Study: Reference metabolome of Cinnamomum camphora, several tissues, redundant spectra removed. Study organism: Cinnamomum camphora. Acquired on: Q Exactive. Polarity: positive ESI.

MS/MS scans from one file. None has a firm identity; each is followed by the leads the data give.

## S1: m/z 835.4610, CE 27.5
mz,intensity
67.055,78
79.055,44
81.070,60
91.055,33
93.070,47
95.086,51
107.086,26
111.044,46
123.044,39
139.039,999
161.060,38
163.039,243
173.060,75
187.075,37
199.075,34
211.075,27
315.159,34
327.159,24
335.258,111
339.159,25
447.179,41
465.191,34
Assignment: Low-mass fragments fit 139.039 C7H7O3+, 95.086 C7H11+, 81.070 C6H9+.

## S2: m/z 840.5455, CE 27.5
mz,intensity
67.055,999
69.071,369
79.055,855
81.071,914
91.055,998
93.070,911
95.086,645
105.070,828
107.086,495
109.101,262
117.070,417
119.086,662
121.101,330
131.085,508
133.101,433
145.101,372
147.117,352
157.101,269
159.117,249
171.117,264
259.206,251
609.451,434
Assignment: Low-mass fragments fit 171.117 C13H15+, 159.117 C12H15+, 157.101 C12H13+, 147.117 C11H15+, 145.101 C11H13+, 133.101 C10H13+, 131.085 C10H11+, 121.101 C9H13+, 119.086 C9H11+, 117.070 C9H9+, 109.101 C8H13+, 107.086 C8H11+, 105.070 C8H9+, 95.086 C7H11+, 93.070 C7H9+, 91.055 C7H7+, 81.071 C6H9+. Possible markers: 91.055 (benzyl or tropylium).

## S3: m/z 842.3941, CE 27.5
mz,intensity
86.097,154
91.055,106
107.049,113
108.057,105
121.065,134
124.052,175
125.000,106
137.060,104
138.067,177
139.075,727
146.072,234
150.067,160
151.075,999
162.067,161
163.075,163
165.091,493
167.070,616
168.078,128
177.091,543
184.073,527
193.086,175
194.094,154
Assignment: Low-mass fragments fit 121.065 C8H9O+, 107.049 C7H7O+, 91.055 C7H7+, 86.097 C5H12N+.

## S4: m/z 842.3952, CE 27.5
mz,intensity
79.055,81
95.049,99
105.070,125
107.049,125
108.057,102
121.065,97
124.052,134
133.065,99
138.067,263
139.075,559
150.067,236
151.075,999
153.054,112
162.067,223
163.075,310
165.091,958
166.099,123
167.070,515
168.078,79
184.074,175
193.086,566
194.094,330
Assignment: Low-mass fragments fit 153.054 C8H9O3+, 121.065 C8H9O+, 107.049 C7H7O+, 105.070 C8H9+, 95.049 C6H7O+.

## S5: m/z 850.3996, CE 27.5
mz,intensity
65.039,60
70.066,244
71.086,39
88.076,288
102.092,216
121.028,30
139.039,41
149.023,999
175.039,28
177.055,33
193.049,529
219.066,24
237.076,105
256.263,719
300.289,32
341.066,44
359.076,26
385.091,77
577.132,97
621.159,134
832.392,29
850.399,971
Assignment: Low-mass fragments fit 102.092 C5H12NO+, 88.076 C4H10NO+.

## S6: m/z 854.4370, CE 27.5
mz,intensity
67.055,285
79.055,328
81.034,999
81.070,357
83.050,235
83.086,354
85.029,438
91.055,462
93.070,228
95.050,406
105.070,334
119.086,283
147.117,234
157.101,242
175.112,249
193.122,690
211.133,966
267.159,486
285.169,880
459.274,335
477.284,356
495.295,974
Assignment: Tentative composition C39H68NO19+. Confidence 0.63.
Peaks: m/z 495.295 C27H43O8+; m/z 477.284 C27H41O7+; m/z 459.274 C27H39O6+; m/z 285.169 C15H25O5+; m/z 267.159 C15H23O4+; m/z 211.133 C12H19O3+; m/z 193.122 C12H17O2+; m/z 175.112 C12H15O+; m/z 157.101 C12H13+; m/z 147.117 C11H15+; m/z 119.086 C9H11+; m/z 105.070 C8H9+; m/z 95.050 C6H7O+; m/z 93.070 C7H9+; m/z 91.055 C7H7+; m/z 85.029 C4H5O2+; m/z 83.086 C6H11+; m/z 83.050 C5H7O+; m/z 81.070 C6H9+; m/z 81.034 C5H5O+; m/z 79.055 C6H7+; m/z 67.055 C5H7+

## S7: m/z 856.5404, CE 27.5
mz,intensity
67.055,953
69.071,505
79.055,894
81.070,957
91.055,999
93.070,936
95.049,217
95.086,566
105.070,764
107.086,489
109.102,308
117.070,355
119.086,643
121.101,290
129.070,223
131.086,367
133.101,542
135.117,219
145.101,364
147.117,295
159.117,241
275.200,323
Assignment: Low-mass fragments fit 159.117 C12H15+, 147.117 C11H15+, 145.101 C11H13+, 135.117 C10H15+, 133.101 C10H13+, 131.086 C10H11+, 129.070 C10H9+, 121.101 C9H13+, 119.086 C9H11+, 117.070 C9H9+, 109.102 C8H13+, 107.086 C8H11+, 105.070 C8H9+, 95.086 C7H11+, 95.049 C6H7O+, 93.070 C7H9+, 91.055 C7H7+, 81.070 C6H9+. Possible markers: 91.055 (benzyl or tropylium).

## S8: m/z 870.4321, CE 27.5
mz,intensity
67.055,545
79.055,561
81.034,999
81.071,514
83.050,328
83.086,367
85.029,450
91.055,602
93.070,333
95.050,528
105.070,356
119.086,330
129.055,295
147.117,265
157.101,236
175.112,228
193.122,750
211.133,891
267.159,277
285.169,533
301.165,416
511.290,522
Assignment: Tentative composition C39H68NO20+.
Peaks: m/z 511.290 C27H43O9+; m/z 301.165 C15H25O6+; m/z 285.169 C15H25O5+; m/z 267.159 C15H23O4+; m/z 211.133 C12H19O3+; m/z 193.122 C12H17O2+; m/z 175.112 C12H15O+; m/z 157.101 C12H13+; m/z 147.117 C11H15+; m/z 129.055 C6H9O3+; m/z 119.086 C9H11+; m/z 105.070 C8H9+; m/z 95.050 C6H7O+; m/z 93.070 C7H9+; m/z 91.055 C7H7+; m/z 85.029 C4H5O2+; m/z 83.086 C6H11+; m/z 83.050 C5H7O+; m/z 81.071 C6H9+; m/z 81.034 C5H5O+; m/z 79.055 C6H7+; m/z 67.055 C5H7+

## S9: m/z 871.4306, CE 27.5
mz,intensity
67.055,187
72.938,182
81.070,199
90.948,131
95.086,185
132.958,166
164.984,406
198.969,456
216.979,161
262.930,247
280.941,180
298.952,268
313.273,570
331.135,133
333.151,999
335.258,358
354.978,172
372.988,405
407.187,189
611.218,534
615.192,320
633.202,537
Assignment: Low-mass fragments fit 95.086 C7H11+, 81.070 C6H9+.

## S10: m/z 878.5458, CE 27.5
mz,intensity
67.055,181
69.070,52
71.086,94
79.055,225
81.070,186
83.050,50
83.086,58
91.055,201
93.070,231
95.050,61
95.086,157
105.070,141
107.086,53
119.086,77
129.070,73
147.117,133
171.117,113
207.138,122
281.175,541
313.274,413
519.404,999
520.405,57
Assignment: Likely formula C44H76O16 ([M+NH4]+, ion C44H80NO16+). Confidence 0.77.
Peaks: m/z 519.404 C32H55O5+; m/z 313.274 C19H37O3+; m/z 281.175 C16H25O4+; m/z 207.138 C13H19O2+; m/z 171.117 C13H15+; m/z 147.117 C11H15+; m/z 129.070 C10H9+; m/z 119.086 C9H11+; m/z 107.086 C8H11+; m/z 105.070 C8H9+; m/z 95.086 C7H11+; m/z 95.050 C6H7O+; m/z 93.070 C7H9+; m/z 91.055 C7H7+; m/z 83.086 C6H11+; m/z 83.050 C5H7O+; m/z 81.070 C6H9+; m/z 79.055 C6H7+; m/z 71.086 C5H11+; m/z 69.070 C5H9+; m/z 67.055 C5H7+

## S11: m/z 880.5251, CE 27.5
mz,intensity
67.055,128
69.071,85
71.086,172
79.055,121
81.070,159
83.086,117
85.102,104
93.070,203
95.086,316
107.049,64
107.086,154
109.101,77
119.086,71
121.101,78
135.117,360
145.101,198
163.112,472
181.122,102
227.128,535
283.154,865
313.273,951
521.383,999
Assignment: Likely formula C43H74O17 ([M+NH4]+, ion C43H78NO17+). Confidence 0.76.
Peaks: m/z 521.383 C31H53O6+; m/z 313.273 C19H37O3+; m/z 283.154 C15H23O5+; m/z 227.128 C12H19O4+; m/z 181.122 C11H17O2+; m/z 163.112 C11H15O+; m/z 145.101 C11H13+; m/z 135.117 C10H15+; m/z 121.101 C9H13+; m/z 119.086 C9H11+; m/z 109.101 C8H13+; m/z 107.086 C8H11+; m/z 107.049 C7H7O+; m/z 95.086 C7H11+; m/z 93.070 C7H9+; m/z 85.102 C6H13+; m/z 83.086 C6H11+; m/z 81.070 C6H9+; m/z 79.055 C6H7+; m/z 71.086 C5H11+; m/z 69.071 C5H9+; m/z 67.055 C5H7+

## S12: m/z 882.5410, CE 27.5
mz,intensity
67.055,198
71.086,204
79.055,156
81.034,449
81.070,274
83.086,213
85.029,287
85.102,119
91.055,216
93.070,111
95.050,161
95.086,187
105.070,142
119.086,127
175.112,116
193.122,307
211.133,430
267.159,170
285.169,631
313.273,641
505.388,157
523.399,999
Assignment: Likely formula C43H76O17 ([M+NH4]+, ion C43H80NO17+). Confidence 0.81.
Peaks: m/z 523.399 C31H55O6+; m/z 505.388 C31H53O5+; m/z 313.273 C19H37O3+; m/z 285.169 C15H25O5+; m/z 267.159 C15H23O4+; m/z 211.133 C12H19O3+; m/z 193.122 C12H17O2+; m/z 175.112 C12H15O+; m/z 119.086 C9H11+; m/z 105.070 C8H9+; m/z 95.086 C7H11+; m/z 95.050 C6H7O+; m/z 93.070 C7H9+; m/z 91.055 C7H7+; m/z 85.102 C6H13+; m/z 85.029 C4H5O2+; m/z 83.086 C6H11+; m/z 81.070 C6H9+; m/z 81.034 C5H5O+; m/z 79.055 C6H7+; m/z 71.086 C5H11+; m/z 67.055 C5H7+

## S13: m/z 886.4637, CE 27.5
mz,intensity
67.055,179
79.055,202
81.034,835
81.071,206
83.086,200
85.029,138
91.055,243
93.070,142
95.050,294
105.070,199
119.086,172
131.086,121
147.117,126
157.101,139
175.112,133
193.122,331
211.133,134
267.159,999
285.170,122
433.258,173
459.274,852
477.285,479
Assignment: Low-mass fragments fit 157.101 C12H13+, 147.117 C11H15+, 131.086 C10H11+, 119.086 C9H11+, 105.070 C8H9+, 95.050 C6H7O+, 93.070 C7H9+, 91.055 C7H7+, 85.029 C4H5O2+, 83.086 C6H11+. Possible markers: 91.055 (benzyl or tropylium).

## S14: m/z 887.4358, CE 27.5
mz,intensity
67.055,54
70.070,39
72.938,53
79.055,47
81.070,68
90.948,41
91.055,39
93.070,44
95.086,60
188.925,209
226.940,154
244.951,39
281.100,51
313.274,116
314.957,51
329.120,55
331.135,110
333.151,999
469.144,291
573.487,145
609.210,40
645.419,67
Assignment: Low-mass fragments fit 95.086 C7H11+, 81.070 C6H9+.

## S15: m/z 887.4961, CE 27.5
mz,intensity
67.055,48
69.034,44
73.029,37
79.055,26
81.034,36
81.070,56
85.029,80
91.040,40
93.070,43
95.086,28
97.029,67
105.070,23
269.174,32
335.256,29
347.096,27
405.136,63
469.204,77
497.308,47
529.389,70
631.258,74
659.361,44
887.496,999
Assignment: Likely formula C43H76O17 ([M+Na]+, ion C43H76NaO17+). Confidence 0.75.
Peaks: m/z 887.496 C43H76NaO17+ (precursor); m/z 659.361 C31H56NaO13+; m/z 631.258 C27H44NaO15+; m/z 529.389 C33H53O5+; m/z 497.308 C25H46NaO8+; m/z 469.204 C21H34NaO10+; m/z 405.136 C15H26NaO11+; m/z 347.096 C12H20NaO10+; m/z 335.256 C19H36NaO3+; m/z 269.174 C15H25O4+; m/z 105.070 C8H9+; m/z 97.029 C5H5O2+; m/z 95.086 C7H11+; m/z 93.070 C7H9+; m/z 91.040 C3H7O3+; m/z 85.029 C4H5O2+; m/z 81.070 C6H9+; m/z 81.034 C5H5O+; m/z 79.055 C6H7+; m/z 73.029 C3H5O2+; m/z 69.034 C4H5O+; m/z 67.055 C5H7+

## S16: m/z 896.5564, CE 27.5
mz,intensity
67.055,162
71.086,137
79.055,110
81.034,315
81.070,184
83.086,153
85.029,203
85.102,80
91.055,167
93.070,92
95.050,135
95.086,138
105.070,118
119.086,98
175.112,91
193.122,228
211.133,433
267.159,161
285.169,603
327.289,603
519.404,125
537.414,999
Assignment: Tentative composition C44H82NO17+.
Peaks: m/z 537.414 C32H57O6+; m/z 519.404 C32H55O5+; m/z 327.289 C20H39O3+; m/z 285.169 C15H25O5+; m/z 267.159 C15H23O4+; m/z 211.133 C12H19O3+; m/z 193.122 C12H17O2+; m/z 175.112 C12H15O+; m/z 119.086 C9H11+; m/z 105.070 C8H9+; m/z 95.086 C7H11+; m/z 95.050 C6H7O+; m/z 93.070 C7H9+; m/z 91.055 C7H7+; m/z 85.102 C6H13+; m/z 85.029 C4H5O2+; m/z 83.086 C6H11+; m/z 81.070 C6H9+; m/z 81.034 C5H5O+; m/z 79.055 C6H7+; m/z 71.086 C5H11+; m/z 67.055 C5H7+

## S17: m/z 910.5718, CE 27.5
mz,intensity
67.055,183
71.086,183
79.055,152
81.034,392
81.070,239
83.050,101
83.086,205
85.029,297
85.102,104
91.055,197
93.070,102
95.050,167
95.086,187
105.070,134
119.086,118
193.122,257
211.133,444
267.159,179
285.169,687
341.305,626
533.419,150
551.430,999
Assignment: Likely formula C45H80O17 ([M+NH4]+, ion C45H84NO17+). Confidence 0.81.
Peaks: m/z 551.430 C33H59O6+; m/z 341.305 C21H41O3+; m/z 285.169 C15H25O5+; m/z 267.159 C15H23O4+; m/z 211.133 C12H19O3+; m/z 193.122 C12H17O2+; m/z 119.086 C9H11+; m/z 105.070 C8H9+; m/z 95.086 C7H11+; m/z 95.050 C6H7O+; m/z 93.070 C7H9+; m/z 91.055 C7H7+; m/z 85.102 C6H13+; m/z 85.029 C4H5O2+; m/z 83.086 C6H11+; m/z 83.050 C5H7O+; m/z 81.070 C6H9+; m/z 81.034 C5H5O+; m/z 79.055 C6H7+; m/z 71.086 C5H11+; m/z 67.055 C5H7+

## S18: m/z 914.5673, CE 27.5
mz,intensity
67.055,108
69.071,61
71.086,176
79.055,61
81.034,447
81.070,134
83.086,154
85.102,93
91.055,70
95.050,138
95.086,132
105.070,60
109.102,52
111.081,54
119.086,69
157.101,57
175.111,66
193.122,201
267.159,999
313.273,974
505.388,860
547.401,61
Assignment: Low-mass fragments fit 157.101 C12H13+, 119.086 C9H11+, 111.081 C7H11O+, 109.102 C8H13+, 105.070 C8H9+, 95.086 C7H11+, 95.050 C6H7O+, 91.055 C7H7+, 85.102 C6H13+, 83.086 C6H11+, 81.070 C6H9+, 81.034 C5H5O+, 79.055 C6H7+.

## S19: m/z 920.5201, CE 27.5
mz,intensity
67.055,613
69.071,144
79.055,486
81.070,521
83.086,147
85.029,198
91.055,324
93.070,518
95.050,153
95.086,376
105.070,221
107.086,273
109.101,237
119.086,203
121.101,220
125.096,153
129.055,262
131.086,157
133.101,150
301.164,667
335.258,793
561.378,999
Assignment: Tentative composition C45H78NO18+. Confidence 0.63.
Peaks: m/z 561.378 C33H53O7+; m/z 335.258 C21H35O3+; m/z 301.164 C15H25O6+; m/z 133.101 C10H13+; m/z 131.086 C10H11+; m/z 129.055 C6H9O3+; m/z 125.096 C8H13O+; m/z 121.101 C9H13+; m/z 119.086 C9H11+; m/z 109.101 C8H13+; m/z 107.086 C8H11+; m/z 105.070 C8H9+; m/z 95.086 C7H11+; m/z 95.050 C6H7O+; m/z 93.070 C7H9+; m/z 91.055 C7H7+; m/z 85.029 C4H5O2+; m/z 83.086 C6H11+; m/z 81.070 C6H9+; m/z 79.055 C6H7+; m/z 69.071 C5H9+; m/z 67.055 C5H7+

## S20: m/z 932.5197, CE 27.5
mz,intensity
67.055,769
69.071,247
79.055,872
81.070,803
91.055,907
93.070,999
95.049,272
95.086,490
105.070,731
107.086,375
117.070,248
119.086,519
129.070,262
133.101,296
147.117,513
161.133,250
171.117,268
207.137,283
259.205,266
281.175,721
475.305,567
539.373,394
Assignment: Likely formula C46H74O18 ([M+NH4]+, ion C46H78NO18+). Confidence 0.76.
Peaks: m/z 539.373 C34H51O5+; m/z 475.305 C28H43O6+; m/z 281.175 C16H25O4+; m/z 259.205 C18H27O+; m/z 207.137 C13H19O2+; m/z 171.117 C13H15+; m/z 161.133 C12H17+; m/z 147.117 C11H15+; m/z 133.101 C10H13+; m/z 129.070 C10H9+; m/z 119.086 C9H11+; m/z 117.070 C9H9+; m/z 107.086 C8H11+; m/z 105.070 C8H9+; m/z 95.086 C7H11+; m/z 95.049 C6H7O+; m/z 93.070 C7H9+; m/z 91.055 C7H7+; m/z 81.070 C6H9+; m/z 79.055 C6H7+; m/z 69.071 C5H9+; m/z 67.055 C5H7+

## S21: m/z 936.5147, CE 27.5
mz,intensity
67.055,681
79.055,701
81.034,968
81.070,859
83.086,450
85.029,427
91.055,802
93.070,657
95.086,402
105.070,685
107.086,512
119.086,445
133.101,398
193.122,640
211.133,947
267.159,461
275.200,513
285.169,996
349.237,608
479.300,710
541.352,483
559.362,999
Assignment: Tentative composition C45H78NO19+. Confidence 0.63.
Peaks: m/z 559.362 C33H51O7+; m/z 479.300 C27H43O7+; m/z 349.237 C21H33O4+; m/z 285.169 C15H25O5+; m/z 275.200 C18H27O2+; m/z 267.159 C15H23O4+; m/z 211.133 C12H19O3+; m/z 193.122 C12H17O2+; m/z 133.101 C10H13+; m/z 119.086 C9H11+; m/z 107.086 C8H11+; m/z 105.070 C8H9+; m/z 95.086 C7H11+; m/z 93.070 C7H9+; m/z 91.055 C7H7+; m/z 85.029 C4H5O2+; m/z 83.086 C6H11+; m/z 81.070 C6H9+; m/z 81.034 C5H5O+; m/z 79.055 C6H7+; m/z 67.055 C5H7+

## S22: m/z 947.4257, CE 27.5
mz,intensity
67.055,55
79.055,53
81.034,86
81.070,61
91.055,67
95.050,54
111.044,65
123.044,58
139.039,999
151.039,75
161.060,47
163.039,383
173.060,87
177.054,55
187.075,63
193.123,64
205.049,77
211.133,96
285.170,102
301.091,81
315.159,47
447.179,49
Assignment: Low-mass fragments fit 139.039 C7H7O3+, 123.044 C7H7O2+, 111.044 C6H7O2+, 95.050 C6H7O+, 91.055 C7H7+, 81.070 C6H9+, 81.034 C5H5O+.
